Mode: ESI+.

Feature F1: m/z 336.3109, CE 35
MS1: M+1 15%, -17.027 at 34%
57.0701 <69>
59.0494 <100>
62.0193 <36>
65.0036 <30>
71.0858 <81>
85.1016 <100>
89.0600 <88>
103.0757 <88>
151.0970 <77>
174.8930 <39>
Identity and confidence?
Likely Triethylene Glycol Monododecyl Ether, CCCCCCCCCCCCOCCOCCOCCO or a close isomer (C18H38O4, [M+NH4]+). Likely class: Organooxygen compounds. Confidence 0.78. Elutes at 1.0 min.
Candidates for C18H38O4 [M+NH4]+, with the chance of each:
  Triethylene Glycol Monododecyl Ether, CCCCCCCCCCCCOCCOCCOCCO 78%
  other 22%
Peak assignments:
  57.0701 C4H9+
  59.0494 C3H7O+
  71.0858 C5H11+
  85.1016 C6H13+
  103.0757 C5H11O2+
  151.0970 C6H15O4+

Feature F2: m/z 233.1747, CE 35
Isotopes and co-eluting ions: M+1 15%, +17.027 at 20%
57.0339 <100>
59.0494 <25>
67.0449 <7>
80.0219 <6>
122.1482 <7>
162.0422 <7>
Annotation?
Best ion formula, uncertain: C12H25O4+. Confidence 0.77. Elutes at 1.0 min.
Peak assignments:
  57.0339 C3H5O+
  59.0494 C3H7O+

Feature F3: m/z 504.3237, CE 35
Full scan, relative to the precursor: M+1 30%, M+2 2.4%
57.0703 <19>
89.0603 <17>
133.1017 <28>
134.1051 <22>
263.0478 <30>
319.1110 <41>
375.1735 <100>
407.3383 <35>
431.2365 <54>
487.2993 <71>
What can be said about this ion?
[M+NH4]+ of C29H43O4P; best candidate, uncertain: CC(C)(C)c1cc2c(c(C(C)(C)C)c1)OP(=O)(O)Oc1c(cc(C(C)(C)C)cc1C(C)(C)C)C2. This scan alone may not settle the call. Confidence 0.57. Elutes at 1.0 min.
Candidates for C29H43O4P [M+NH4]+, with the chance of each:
  CC(C)(C)c1cc2c(c(C(C)(C)C)c1)OP(=O)(O)Oc1c(cc(C(C)(C)C)cc1C(C)(C)C)C2 57%
  other 43%
Peak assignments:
  57.0703 C4H9+
  133.1017 C10H13+
  263.0478 C13H12O4P+
  319.1110 C17H20O4P+
  375.1735 C21H28O4P+
  431.2365 C25H36O4P+
  487.2993 C29H44O4P+

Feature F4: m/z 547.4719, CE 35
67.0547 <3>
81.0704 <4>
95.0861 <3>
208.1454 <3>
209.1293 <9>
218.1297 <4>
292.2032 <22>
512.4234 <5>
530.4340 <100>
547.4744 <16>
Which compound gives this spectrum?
Best ion formula, uncertain: C35H63O4+. This scan alone may not settle the call. The spectrum may be mixed. Elutes at 1.1 min.

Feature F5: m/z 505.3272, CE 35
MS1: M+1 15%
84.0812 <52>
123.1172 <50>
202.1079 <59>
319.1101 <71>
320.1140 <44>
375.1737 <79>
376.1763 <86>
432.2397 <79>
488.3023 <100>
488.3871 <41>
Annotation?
Best ion formula, uncertain: C29H47NO4P+. The selected precursor is its M+1 isotope peak. Elutes at 1.0 min.

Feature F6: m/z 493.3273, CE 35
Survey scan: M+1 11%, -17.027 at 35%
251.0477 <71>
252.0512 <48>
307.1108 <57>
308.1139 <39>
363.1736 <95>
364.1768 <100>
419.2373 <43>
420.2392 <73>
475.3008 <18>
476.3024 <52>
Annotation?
Ion formula C28H47NO4P+; adduct and structure open. The selected precursor is its M+1 isotope peak. Elutes at 1.0 min.

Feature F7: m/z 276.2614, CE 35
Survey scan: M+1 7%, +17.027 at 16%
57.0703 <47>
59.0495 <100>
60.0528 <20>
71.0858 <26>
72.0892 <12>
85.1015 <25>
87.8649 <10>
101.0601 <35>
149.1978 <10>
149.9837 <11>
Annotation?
Ion C16H35O3+, likely [M+H]+ of C16H34O3; structure open. The selected precursor is its M+1 isotope peak. Confidence 0.91. Elutes at 1.0 min.

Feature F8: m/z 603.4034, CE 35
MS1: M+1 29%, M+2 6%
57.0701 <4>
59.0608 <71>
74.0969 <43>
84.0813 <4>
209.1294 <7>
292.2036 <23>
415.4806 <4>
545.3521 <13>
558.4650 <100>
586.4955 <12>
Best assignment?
Not annotated. Elutes at 1.0 min.

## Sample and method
Sample origin: Vibrio cholerae
Acquired on: Thermo Fusion Orbitrap
Sample: strain: N16961 background; material: bacterial cells; method: hilic pos; factor: mutanat; sample source: Bacterial origin
Dataset: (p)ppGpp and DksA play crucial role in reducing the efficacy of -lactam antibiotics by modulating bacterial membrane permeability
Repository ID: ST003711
